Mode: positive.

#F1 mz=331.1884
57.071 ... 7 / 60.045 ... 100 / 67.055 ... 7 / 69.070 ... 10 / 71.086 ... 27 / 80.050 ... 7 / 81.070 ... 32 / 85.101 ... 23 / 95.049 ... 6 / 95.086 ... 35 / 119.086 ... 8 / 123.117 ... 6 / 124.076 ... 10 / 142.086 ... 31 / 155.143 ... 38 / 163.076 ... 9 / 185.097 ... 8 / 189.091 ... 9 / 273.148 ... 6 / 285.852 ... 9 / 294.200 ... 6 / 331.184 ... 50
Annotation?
Fragments with one fitting formula: 155.143 C10H19O+, 142.086 C7H12NO2+, 124.076 C7H10NO+, 119.086 C9H11+, 95.086 C7H11+, 95.049 C6H7O+, 85.101 C6H13+, 81.070 C6H9+, 80.050 C5H6N+, 71.086 C5H11+, 69.070 C5H9+, 67.055 C5H7+, 60.045 C2H6NO+. Retention time: 4.0 min.

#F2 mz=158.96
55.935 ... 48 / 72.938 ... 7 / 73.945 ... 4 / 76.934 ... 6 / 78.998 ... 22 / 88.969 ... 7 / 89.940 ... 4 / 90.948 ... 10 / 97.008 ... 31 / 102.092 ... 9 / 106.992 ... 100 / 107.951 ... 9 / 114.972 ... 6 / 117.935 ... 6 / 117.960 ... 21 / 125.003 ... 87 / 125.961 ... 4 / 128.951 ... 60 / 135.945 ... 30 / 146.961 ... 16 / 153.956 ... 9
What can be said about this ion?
Reads as calcium adduct ion (CaC4H2NO2Na+). Retention time: 4.0 min.

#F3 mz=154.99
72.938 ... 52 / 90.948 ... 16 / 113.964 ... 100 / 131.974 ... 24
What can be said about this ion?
Likely inorganic or metal-containing ion. Retention time: 4.0 min.

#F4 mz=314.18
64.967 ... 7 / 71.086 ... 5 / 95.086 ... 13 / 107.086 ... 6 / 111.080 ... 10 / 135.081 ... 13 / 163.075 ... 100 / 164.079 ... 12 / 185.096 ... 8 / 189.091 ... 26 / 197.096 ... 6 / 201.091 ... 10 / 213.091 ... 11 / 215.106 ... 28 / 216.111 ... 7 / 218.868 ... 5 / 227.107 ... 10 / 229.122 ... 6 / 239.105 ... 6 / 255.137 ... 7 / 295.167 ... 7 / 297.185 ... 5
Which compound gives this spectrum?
Fragments with one fitting formula: 135.081 C9H11O+, 111.080 C7H11O+, 107.086 C8H11+, 95.086 C7H11+, 71.086 C5H11+. Retention time: 4.1 min.

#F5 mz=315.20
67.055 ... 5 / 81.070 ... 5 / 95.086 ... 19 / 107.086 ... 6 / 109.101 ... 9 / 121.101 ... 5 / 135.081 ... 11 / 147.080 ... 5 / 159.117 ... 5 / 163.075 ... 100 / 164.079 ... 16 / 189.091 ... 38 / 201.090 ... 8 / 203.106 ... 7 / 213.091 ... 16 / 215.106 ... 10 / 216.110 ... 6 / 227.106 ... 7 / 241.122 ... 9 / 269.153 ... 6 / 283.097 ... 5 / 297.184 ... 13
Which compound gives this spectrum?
Reads as calcium adduct ion (CaC16H34NCl+). Retention time: 4.1 min.

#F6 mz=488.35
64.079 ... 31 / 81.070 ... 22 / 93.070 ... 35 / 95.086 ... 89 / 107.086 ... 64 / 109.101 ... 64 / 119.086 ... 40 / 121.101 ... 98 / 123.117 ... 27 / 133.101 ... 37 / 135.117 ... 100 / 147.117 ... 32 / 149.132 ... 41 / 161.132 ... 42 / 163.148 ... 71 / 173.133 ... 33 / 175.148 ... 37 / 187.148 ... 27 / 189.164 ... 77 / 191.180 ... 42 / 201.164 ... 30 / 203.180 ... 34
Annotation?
Fragments with one fitting formula: 173.133 C13H17+, 163.148 C12H19+, 161.132 C12H17+, 149.132 C11H17+, 147.117 C11H15+, 119.086 C9H11+, 109.101 C8H13+, 107.086 C8H11+, 95.086 C7H11+, 93.070 C7H9+, 81.070 C6H9+. Retention time: 4.1 min.

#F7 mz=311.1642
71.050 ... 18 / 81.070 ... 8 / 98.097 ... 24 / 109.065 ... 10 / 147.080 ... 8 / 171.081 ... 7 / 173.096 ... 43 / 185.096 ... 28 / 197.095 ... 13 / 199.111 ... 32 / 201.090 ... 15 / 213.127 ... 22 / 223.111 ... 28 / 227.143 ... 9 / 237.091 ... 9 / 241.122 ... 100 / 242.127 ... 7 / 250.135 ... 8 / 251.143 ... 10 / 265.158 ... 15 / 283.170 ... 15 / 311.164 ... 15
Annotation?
Fragments with one fitting formula: 109.065 C7H9O+, 98.097 C6H12N+, 81.070 C6H9+, 71.050 C4H7O+. Retention time: 4.1 min.

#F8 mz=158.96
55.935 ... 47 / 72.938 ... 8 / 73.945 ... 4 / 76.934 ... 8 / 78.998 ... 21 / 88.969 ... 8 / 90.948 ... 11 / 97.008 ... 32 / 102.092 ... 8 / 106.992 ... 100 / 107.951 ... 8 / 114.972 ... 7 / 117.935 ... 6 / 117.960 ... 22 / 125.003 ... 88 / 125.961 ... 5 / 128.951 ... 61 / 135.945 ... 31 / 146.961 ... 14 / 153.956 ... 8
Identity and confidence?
Reads as calcium adduct ion (CaC4H2NO2Na+). Retention time: 4.1 min.

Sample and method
Organism or sample type: Euphorbiaceae
MS platform: Q-Exactive Plus
Preparation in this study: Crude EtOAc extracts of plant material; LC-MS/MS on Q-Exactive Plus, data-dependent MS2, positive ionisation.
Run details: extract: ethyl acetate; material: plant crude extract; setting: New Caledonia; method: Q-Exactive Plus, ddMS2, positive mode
Dataset: New Caledonian Euphorbiaceae part2
MassIVE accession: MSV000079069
